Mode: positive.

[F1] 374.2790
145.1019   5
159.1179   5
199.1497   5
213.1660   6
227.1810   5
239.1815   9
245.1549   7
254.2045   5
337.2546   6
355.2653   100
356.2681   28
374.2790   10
Ranked ion formulas (unconfirmed): C22H36N3O2+ 0.70. Top candidate: [M+H]+ of C22H35N3O2. If C22H36N3O2+: assigned ions: 245.1549 C16H21O2+, 239.1815 C18H23+, 227.1810 C17H23+, 213.1660 C16H21+, 199.1497 C15H19+, 159.1179 C12H15+, 145.1019 C11H13+. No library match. Observed at 273 s.

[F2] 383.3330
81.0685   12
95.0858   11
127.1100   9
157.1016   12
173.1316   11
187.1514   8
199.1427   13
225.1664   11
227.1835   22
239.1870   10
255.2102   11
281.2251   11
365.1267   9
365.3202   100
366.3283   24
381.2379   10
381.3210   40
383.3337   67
Best ion formula, uncertain: C27H43O+. (p = 0.84). Observed at 275 s.
Chance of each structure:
  alfacalcidol, C=C1C(=CC=C2CCCC3(C)C2CCC3C(C)CCCC(C)C)CC(O)CC1O as [M+H-H2O]+ 0.10
  cholesta-5,7-dien-3beta,24S-diol, CC(C)C(O)CCC(C)C1CCC2C3=CC=C4CC(O)CCC4(C)C3CCC21C as [M+H-H2O]+ 0.05
  CC=C(C)CCC(C)C1CCC2C3=CC=C4CC(O)CCC4(C)C3CCC21C as [M+H]+ 0.04
  cholesta-5,7-dien-3beta,25-diol, CC(CCCC(C)(C)O)C1CCC2C3=CC=C4CC(O)CCC4(C)C3CCC21C as [M+H-H2O]+ 0.04
  not listed 0.77
Peak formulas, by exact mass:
  95.0858 = C7H11+
  157.1016 = C12H13+
  225.1664 = C17H21+
  255.2102 = C19H27+
  281.2251 = C21H29+
  365.3202 = C27H41+ loss of H2O
  383.3337 = precursor

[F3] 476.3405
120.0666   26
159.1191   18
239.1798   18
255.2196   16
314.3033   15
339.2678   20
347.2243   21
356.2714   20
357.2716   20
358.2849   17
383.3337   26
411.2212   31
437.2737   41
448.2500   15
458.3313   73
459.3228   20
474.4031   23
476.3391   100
Losses from the precursor: H2O to 458.3313. No formula scored well. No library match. Observed at 276 s.

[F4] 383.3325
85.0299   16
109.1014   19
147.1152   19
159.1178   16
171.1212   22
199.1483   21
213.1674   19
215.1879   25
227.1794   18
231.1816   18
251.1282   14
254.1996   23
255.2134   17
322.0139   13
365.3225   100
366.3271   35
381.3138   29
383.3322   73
Composition C27H43O+; not identified further. Observed at 276 s.

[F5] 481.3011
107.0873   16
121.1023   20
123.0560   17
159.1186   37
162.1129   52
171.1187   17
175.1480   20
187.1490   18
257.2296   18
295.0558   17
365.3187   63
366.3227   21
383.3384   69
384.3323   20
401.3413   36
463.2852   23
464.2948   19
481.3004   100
By mass alone: 159.1186 C12H15+, 121.1023 C9H13+, 107.0873 C8H11+. No formula scored well. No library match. Observed at 277 s.

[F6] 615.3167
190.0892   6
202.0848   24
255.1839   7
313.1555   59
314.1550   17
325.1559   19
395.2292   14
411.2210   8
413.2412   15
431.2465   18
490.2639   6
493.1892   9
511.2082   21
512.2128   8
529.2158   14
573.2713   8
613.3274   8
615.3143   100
Best ion formula, uncertain: C33H44N4NaO6+. A better scan would help confirm this. (p = 0.73). Observed at 277 s.
Chance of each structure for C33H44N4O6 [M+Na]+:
  Urobilinogen, CCC1=C(C)C(Cc2[nH]c(Cc3[nH]c(CC4NC(=O)C(C)=C4CC)c(C)c3CCC(=O)O)c(CCC(=O)O)c2C)NC1=O 0.29
  not listed 0.71
Peak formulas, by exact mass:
  490.2639 = C30H36NO5+
  511.2082 = C30H32NaO6+
  573.2713 = C30H38N4NaO6+ loss of C3H6
  615.3143 = precursor

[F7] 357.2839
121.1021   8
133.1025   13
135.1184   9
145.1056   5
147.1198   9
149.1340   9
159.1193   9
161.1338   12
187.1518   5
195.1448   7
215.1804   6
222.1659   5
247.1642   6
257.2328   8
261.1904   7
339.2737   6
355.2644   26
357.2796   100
Losses from the precursor: H2O to 339.2737. By mass alone: 149.1340 C11H17+, 135.1184 C10H15+, 133.1025 C10H13+, 121.1021 C9H13+. No formula scored well. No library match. Observed at 279 s.

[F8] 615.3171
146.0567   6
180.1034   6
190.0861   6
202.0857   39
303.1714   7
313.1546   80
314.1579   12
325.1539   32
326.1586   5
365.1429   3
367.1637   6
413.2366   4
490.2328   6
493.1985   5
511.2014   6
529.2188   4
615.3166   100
[M+Na]+ of C33H44N4O6, probably Urobilinogen, CCC1=C(C)C(Cc2[nH]c(Cc3[nH]c(CC4NC(=O)C(C)=C4CC)c(C)c3CCC(=O)O)c(CCC(=O)O)c2C)NC1=O. (p = 0.70). Observed at 279 s.
Chance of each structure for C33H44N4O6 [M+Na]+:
  Urobilinogen, CCC1=C(C)C(Cc2[nH]c(Cc3[nH]c(CC4NC(=O)C(C)=C4CC)c(C)c3CCC(=O)O)c(CCC(=O)O)c2C)NC1=O 0.70
  CCC1=C(C)C(Cc2[nH]c(Cc3[nH]c(CC4NC(=O)C(CC)=C4C)c(C)c3CCC(=O)O)c(CCC(=O)O)c2C)NC1=O 0.08
  not listed 0.22
Peak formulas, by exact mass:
  146.0567 = C4H8N3O3+
  180.1034 = C10H14NO2+
  615.3166 = precursor

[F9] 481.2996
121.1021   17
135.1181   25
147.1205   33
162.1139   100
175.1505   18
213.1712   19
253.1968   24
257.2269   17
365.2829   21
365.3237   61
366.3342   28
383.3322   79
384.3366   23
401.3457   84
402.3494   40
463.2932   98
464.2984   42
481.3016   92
Losses from the precursor: H2O to 463.2932, SO3 to 401.3457. By mass alone: 135.1181 C10H15+, 121.1021 C9H13+. No formula scored well. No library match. Observed at 279 s.

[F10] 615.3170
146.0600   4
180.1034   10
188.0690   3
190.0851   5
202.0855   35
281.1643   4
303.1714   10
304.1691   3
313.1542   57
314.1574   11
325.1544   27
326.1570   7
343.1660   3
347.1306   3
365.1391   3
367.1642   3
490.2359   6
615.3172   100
Tentatively Urobilinogen, CCC1=C(C)C(Cc2[nH]c(Cc3[nH]c(CC4NC(=O)C(C)=C4CC)c(C)c3CCC(=O)O)c(CCC(=O)O)c2C)NC1=O (C33H44N4O6, [M+Na]+). Class: Tetrapyrroles and derivatives. (p = 0.54). Observed at 279 s.
Chance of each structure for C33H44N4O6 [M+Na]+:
  Urobilinogen, CCC1=C(C)C(Cc2[nH]c(Cc3[nH]c(CC4NC(=O)C(C)=C4CC)c(C)c3CCC(=O)O)c(CCC(=O)O)c2C)NC1=O 0.54
  CCC1=C(C)C(Cc2[nH]c(Cc3[nH]c(CC4NC(=O)C(CC)=C4C)c(C)c3CCC(=O)O)c(CCC(=O)O)c2C)NC1=O 0.16
  not listed 0.30
Peak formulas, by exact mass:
  146.0600 = C9H8NO+
  180.1034 = C10H14NO2+
  190.0851 = C9H13NNaO2+
  347.1306 = C22H19O4+

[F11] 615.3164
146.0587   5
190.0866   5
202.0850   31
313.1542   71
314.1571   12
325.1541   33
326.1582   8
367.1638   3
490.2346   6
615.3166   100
[M+Na]+ of C33H44N4O6, probably Urobilinogen, CCC1=C(C)C(Cc2[nH]c(Cc3[nH]c(CC4NC(=O)C(C)=C4CC)c(C)c3CCC(=O)O)c(CCC(=O)O)c2C)NC1=O. Class: Tetrapyrroles and derivatives. (p = 0.72). Observed at 280 s.
Chance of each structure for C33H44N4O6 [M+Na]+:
  Urobilinogen, CCC1=C(C)C(Cc2[nH]c(Cc3[nH]c(CC4NC(=O)C(C)=C4CC)c(C)c3CCC(=O)O)c(CCC(=O)O)c2C)NC1=O 0.72
  CCC1=C(C)C(Cc2[nH]c(Cc3[nH]c(CC4NC(=O)C(CC)=C4C)c(C)c3CCC(=O)O)c(CCC(=O)O)c2C)NC1=O 0.08
  not listed 0.20
Peak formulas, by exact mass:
  146.0587 = C7H9NNaO+
  615.3166 = precursor

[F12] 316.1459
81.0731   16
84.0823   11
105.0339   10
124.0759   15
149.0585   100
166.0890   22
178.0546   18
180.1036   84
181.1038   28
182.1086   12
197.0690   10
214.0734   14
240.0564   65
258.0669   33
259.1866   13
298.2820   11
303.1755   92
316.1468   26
By mass alone: 84.0823 C5H10N+. No formula scored well. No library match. Observed at 283 s.

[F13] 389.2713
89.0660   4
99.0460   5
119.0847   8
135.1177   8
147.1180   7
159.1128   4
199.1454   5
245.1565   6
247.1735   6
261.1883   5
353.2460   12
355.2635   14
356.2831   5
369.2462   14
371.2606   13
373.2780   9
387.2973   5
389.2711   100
Best ion formula, uncertain: C24H37O4+. Observed at 284 s.

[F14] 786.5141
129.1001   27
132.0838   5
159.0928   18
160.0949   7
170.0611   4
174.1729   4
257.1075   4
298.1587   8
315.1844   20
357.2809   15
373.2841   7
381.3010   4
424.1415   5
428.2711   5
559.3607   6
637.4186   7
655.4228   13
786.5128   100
By mass alone: 174.1729 C7H20N5+. No formula scored well. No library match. Observed at 287 s.

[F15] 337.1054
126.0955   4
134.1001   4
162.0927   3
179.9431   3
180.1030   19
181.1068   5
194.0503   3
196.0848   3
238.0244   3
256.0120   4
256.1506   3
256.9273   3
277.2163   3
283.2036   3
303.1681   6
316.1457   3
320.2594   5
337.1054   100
Losses from the precursor: C2H8NO4P to 196.0848. No formula scored well. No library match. Observed at 287 s.

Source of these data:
Source: Homo sapiens
Acquired on: impact
Material: feces
Clinical group: healthy
Extract: ethanol-water (9:1)
Method: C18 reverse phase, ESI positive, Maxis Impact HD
Time: day 18
Title: Malawi Legume Study
Accession: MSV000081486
